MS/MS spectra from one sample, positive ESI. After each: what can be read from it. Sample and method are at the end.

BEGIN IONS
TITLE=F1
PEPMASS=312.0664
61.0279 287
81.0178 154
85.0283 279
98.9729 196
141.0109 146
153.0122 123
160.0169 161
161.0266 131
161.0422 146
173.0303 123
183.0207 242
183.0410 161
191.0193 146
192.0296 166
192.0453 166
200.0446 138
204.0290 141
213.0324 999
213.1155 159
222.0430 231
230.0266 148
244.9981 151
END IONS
Small ions: 85.0283 C4H5O2+, 61.0279 C2H5O2+. Retention 84 s.

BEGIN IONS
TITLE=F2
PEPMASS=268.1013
55.0181 70 C3H3O+
119.0348 89
136.0615 999 C5H6N5+ protonated adenine
137.0471 100 C7H7NO2+•
137.0582 107
189.2095 50
200.9648 70
251.0552 78
268.1035 81 C10H14N5O4+ (precursor)
END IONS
[M+H]+ of C10H13N5O4, probably Adenosine, Nc1ncnc2c1ncn2C1OC(CO)C(O)C1O. Likely class: Purine nucleosides. Retention 130 s.
Structure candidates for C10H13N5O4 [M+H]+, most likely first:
  Adenosine, Nc1ncnc2c1ncn2C1OC(CO)C(O)C1O, p=0.82
  not listed, p=0.18

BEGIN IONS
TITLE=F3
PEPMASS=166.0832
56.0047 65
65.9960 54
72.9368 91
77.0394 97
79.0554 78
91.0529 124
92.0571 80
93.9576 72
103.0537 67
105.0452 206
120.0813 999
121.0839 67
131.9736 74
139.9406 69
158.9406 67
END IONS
Unassigned. Retention 166 s.

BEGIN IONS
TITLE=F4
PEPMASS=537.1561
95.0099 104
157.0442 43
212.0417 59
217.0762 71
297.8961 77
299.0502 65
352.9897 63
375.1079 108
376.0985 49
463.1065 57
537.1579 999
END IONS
Ion formula C23H30NaO13+; adduct and structure open. Another ion of the same compound would help confirm this. Retention 256 s.

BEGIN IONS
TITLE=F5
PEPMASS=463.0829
147.0262 55
196.0735 48
203.0335 71 C11H7O4+
209.0485 75
213.0555 34
254.8089 72
259.9267 35
281.0392 32
287.0558 999 C15H11O6+
288.0547 117
289.0609 57
321.0566 45
336.9699 51
337.0748 61
383.9856 55
461.0321 32
463.0896 143 C21H19O12+ (precursor)
END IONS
Tentatively Scutellarein-7-glucuronide, O=C(O)C1OC(Oc2cc3oc(-c4ccc(O)cc4)cc(=O)c3c(O)c2O)C(O)C(O)C1O or a related isomer (C21H18O12, [M+H]+). Likely class: Flavonoids. A better scan would help confirm this. Retention 267 s.
Structure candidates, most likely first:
  Scutellarein-7-glucuronide, O=C(O)C1OC(Oc2cc3oc(-c4ccc(O)cc4)cc(=O)c3c(O)c2O)C(O)C(O)C1O as [M+H]+, p=0.26
  O=C(O)C1OC(Oc2cc3c(O)cc(O)cc3[o+]c2-c2ccc(O)c(O)c2)C(O)C(O)C1O as [M]+, p=0.12
  O=C(O)C1OC(Oc2cc(O)c3cc(O)c(-c4ccc(O)c(O)c4)[o+]c3c2)C(O)C(O)C1O as [M]+, p=0.07
  O=C(O)C1OC(Oc2cc(-c3[o+]c4cc(O)cc(O)c4cc3O)ccc2O)C(O)C(O)C1O as [M]+, p=0.05
  Luteolin 3'-o-glucuronide, O=C(O)C1OC(Oc2cc(-c3cc(=O)c4c(O)cc(O)cc4o3)ccc2O)C(O)C(O)C1O as [M+H]+, p=0.03
  not listed, p=0.47

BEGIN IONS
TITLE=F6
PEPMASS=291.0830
55.0175 47 C3H3O+
68.9964 35
77.0371 37
83.0488 50 C5H7O+
91.0556 36
95.0497 54 C6H7O+
105.0324 38
105.0460 36
115.0540 70 C9H7+
119.0505 32
120.0506 37
123.0437 693 C7H7O2+
124.0471 73
137.0239 36
139.0384 999 C7H7O3+
143.0478 36
147.0435 94 C9H7O2+
148.0476 34
161.0583 68 C10H9O2+
163.0370 45
165.0545 110 C9H9O3+
207.0644 110 C11H11O4+
END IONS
[M+H]+ of C15H14O6, probably epicatechin, Oc1cc(O)c2c(c1)OC(c1ccc(O)c(O)c1)C(O)C2. Likely class: Flavonoids. Retention 326 s.
Structure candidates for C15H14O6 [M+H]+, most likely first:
  epicatechin, Oc1cc(O)c2c(c1)OC(c1ccc(O)c(O)c1)C(O)C2, p=0.81
  not listed, p=0.19

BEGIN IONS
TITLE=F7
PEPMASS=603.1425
237.8222 52
303.0759 85 C21H12NaO+
311.0486 129
313.0679 999
314.0708 227
334.0513 90
415.0820 65
458.7131 72
601.1465 72
END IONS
Tentative composition C30H28NaO12+. Retention 331 s.

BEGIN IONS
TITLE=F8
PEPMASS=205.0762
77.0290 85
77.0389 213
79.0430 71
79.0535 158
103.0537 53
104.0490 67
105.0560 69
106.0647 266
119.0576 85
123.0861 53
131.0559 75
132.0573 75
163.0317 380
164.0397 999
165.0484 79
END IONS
Small ions: 103.0537 C8H7+. Retention 385 s.

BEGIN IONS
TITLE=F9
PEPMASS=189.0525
65.0382 170 C5H5+
66.0421 49
74.0119 60
89.0394 226 C7H5+
93.0355 50
102.0465 167 C8H6+•
105.0687 75 C8H9+
115.0536 413 C9H7+
120.9742 65
121.0279 999 C7H5O2+
121.8729 69
122.0339 76
133.0643 186 C9H9O+
144.0539 53
145.0790 56
161.0600 760 C10H9O2+
161.0954 50
162.0630 90
163.0384 53 C9H7O3+
171.0556 87
176.0430 83
189.0543 753 C11H9O3+ (precursor)
END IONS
Likely Plumbagin, CC1=CC(=O)c2c(O)cccc2C1=O or a close isomer (C11H8O3, [M+H]+). Likely class: Naphthalenes. Retention 537 s.
Structure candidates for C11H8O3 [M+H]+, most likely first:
  Plumbagin, CC1=CC(=O)c2c(O)cccc2C1=O, p=0.29
  Isoplumbagin, CC1=CC(=O)c2cccc(O)c2C1=O, p=0.07
  not listed, p=0.64

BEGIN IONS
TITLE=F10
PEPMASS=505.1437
85.0278 66 C4H5O2+
132.9635 33
174.1338 73
190.0900 53
201.9760 59
315.1022 36
342.0886 36
343.0959 999
344.0998 535 C17H16N2O6+•
345.1061 113 C17H17N2O6+
348.2264 40
END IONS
Likely formula C23H24N2O11 ([M+H]+, ion C23H25N2O11+). A better scan would help confirm this. Retention 851 s.
Structure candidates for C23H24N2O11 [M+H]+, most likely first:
  O=C(O)c1cc(C=CN2CCc3cc(OC4OC(CO)C(O)C(O)C4O)c(O)cc32)cc(C(=O)O)n1, p=0.09
  O=C(O)c1cc(C=CN2c3cc(O)c(OC4OC(CO)C(O)C(O)C4O)cc3CC2C(=O)O)ccn1, p=0.08
  not listed, p=0.83

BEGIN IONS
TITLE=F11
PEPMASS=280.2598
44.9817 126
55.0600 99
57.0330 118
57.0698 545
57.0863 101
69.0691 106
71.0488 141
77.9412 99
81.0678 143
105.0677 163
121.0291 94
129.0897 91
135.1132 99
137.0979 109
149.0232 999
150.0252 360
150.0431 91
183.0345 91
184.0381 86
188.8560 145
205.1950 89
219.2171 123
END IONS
Small ions: 69.0691 C5H9+, 57.0698 C4H9+, 57.0330 C3H5O+. Retention 1206 s.

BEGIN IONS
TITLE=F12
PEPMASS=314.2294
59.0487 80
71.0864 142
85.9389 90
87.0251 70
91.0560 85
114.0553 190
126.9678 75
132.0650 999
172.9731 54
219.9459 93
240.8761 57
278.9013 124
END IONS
Small ions: 114.0553 C5H8NO2+, 71.0864 C5H11+, 59.0487 C3H7O+. Formula candidates: C17H32NO4+ (score 0.20, explains 48%). Retention 1262 s.

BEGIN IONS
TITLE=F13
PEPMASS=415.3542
73.0475 90
77.0362 65
84.0868 85
94.0761 78
109.1078 106
121.0677 69
122.9735 92
140.9837 111
151.0752 999 C9H11O2+
151.1142 85
152.0789 136
165.0210 120
165.0936 78
177.0900 108 C11H13O2+
191.1049 196 C12H15O2+
201.0199 118
205.1190 76
362.1760 72
380.3693 74
396.8271 92
405.1927 55
406.1782 113
END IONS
Tentative composition C28H47O2+. Retention 1377 s.
Structure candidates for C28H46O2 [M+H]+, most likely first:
  CC(C)=CCCC(C)CCCC(C)CCCC1(C)CCc2cc(O)c(C)c(C)c2O1, p=0.13
  CC(=CCCC(C)CCCC1(C)CCc2cc(O)c(C)c(C)c2O1)CCCC(C)C, p=0.08
  CC(=CCCC1(C)CCc2cc(O)c(C)c(C)c2O1)CCCC(C)CCCC(C)C, p=0.08
  CC(C)=CCCC(C)CCCC(C)CCCC1(C)CCc2c(C)c(O)cc(C)c2O1, p=0.06
  CC(=CCCC1(C)CCc2c(C)c(O)cc(C)c2O1)CCCC(C)CCCC(C)C, p=0.06
  not listed, p=0.59

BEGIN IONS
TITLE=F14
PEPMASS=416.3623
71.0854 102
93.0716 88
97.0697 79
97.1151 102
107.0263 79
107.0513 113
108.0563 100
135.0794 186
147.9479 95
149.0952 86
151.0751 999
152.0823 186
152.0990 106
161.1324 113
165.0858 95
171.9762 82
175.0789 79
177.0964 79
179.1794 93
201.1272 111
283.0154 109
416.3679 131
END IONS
Small ions: 161.1324 C12H17+, 71.0854 C5H11+. Retention 1392 s.

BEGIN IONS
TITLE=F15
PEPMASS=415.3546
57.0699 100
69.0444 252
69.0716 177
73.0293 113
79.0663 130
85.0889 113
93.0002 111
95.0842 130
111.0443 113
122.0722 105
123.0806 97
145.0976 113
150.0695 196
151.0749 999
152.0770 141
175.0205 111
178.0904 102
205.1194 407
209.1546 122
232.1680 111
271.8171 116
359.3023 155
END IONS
Tentative composition C28H47O2+. Some main peaks are unassigned, so the spectrum may be mixed. Retention 1403 s.

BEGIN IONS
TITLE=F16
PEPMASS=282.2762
55.0546 682 C4H7+
57.0700 975 C4H9+
67.0552 170 C5H7+
69.0701 999 C5H9+
71.0856 362 C5H11+
81.0699 199 C6H9+
83.0855 871 C6H11+
93.0695 175 C7H9+
95.0849 298 C7H11+
97.1011 597 C7H13+
100.0754 455 C5H10NO+
107.0854 233 C8H11+
109.1015 282 C8H13+
111.0811 255 C7H11O+
111.1173 252 C8H15+
114.0914 456 C6H12NO+
121.1004 225 C9H13+
128.1066 310 C7H14NO+
135.1174 214 C10H15+
149.1324 221 C11H17+
247.2411 239 C18H31+
282.2778 308 C18H36NO+ (precursor)
END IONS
Likely formula C18H35NO ([M+H]+, ion C18H36NO+). Likely class: Fatty Acyls. Retention 1435 s.

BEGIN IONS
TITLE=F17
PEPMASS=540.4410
45.0326 203 C2H5O+
57.0698 100 C4H9+
73.0292 66 C3H5O2+
89.0589 435
100.1150 83
108.1200 75
113.0963 53 C7H13O+
115.1146 56
117.0879 67
133.0854 999
162.1184 70
177.1115 268
210.1869 55
221.1156 59 C13H17O3+
224.1678 63
235.1192 62
239.1467 104 C10H23O6+
253.1871 53
311.1614 63
327.2023 520 C14H31O8+
451.8746 71
524.4326 68
END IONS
Tentative composition C28H62NO8+. A better scan would help confirm this. Retention 1452 s.
Structure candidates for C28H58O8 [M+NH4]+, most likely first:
  CCCCCCCCCCCCCCOCCOCCOCCOCCOCCOCCOCCO, p=0.25
  not listed, p=0.75

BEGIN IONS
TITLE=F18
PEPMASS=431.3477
46.0662 161
55.0555 167
57.0685 118 C4H9+
84.0873 115
85.0652 183 C5H9O+
107.9947 145
109.1025 118
119.0866 112
137.0581 129
151.0747 999 C9H11O2+
152.0809 112
165.0939 156
167.0689 172 C9H11O3+
172.0919 107
177.0917 342 C11H13O2+
189.0876 112
191.1081 161
193.0852 178 C11H13O3+
200.1564 115 C15H20+•
205.1203 216 C13H17O2+
413.3470 205
431.3493 353 C28H47O3+ (precursor)
END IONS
Tentative composition C28H47O3+. A better scan would help confirm this. Retention 1452 s.

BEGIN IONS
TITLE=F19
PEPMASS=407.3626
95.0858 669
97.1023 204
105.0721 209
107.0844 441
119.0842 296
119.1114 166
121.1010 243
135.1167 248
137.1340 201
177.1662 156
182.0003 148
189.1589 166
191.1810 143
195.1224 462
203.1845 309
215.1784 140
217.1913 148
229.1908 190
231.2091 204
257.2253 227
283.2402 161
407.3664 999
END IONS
Ion formula C30H47+; adduct and structure open. A better scan would help confirm this. Retention 1494 s.

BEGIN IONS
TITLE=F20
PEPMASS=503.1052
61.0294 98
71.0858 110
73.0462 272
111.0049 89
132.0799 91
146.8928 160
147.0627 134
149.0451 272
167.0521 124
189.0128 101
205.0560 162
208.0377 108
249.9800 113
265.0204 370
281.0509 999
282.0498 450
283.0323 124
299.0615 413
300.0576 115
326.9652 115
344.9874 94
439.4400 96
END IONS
Small ions: 71.0858 C5H11+, 61.0294 C2H5O2+. Retention 1512 s.

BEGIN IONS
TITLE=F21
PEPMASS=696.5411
85.0294 66 C4H5O2+
92.0412 94
93.0684 84
94.0639 78 C6H8N+
96.0824 108
109.1001 72 C8H13+
121.1021 68 C9H13+
127.0376 74 C6H7O3+
163.1433 64
234.2188 116
255.1566 100 C14H23O4+
262.2527 999 C18H32N+
262.2813 58
263.2581 92
280.2670 60
308.1419 92
516.5306 66
517.4784 68
517.5641 58
518.5027 150
528.2362 64
696.5359 92 C40H74NO8+ (precursor)
END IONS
A weak lead: HexCer 34:3;O2, C40H73NO8, [M+H]+. Retention 1551 s.

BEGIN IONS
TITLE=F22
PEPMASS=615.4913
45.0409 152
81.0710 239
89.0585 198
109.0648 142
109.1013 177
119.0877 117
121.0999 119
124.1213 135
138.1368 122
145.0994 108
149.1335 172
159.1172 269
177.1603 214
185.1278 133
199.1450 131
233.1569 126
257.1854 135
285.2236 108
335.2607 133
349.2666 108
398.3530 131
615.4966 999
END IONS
Tentative composition C39H67O5+. A better scan would help confirm this. Retention 1570 s.

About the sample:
MS platform: Bruker Daltonics maXis series
Study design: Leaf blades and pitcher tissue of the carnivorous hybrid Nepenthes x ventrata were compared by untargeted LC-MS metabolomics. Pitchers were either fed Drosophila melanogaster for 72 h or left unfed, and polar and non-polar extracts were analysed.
Run type: pooled QC
Method: diluted 1:10 injection, positive mode
Dataset: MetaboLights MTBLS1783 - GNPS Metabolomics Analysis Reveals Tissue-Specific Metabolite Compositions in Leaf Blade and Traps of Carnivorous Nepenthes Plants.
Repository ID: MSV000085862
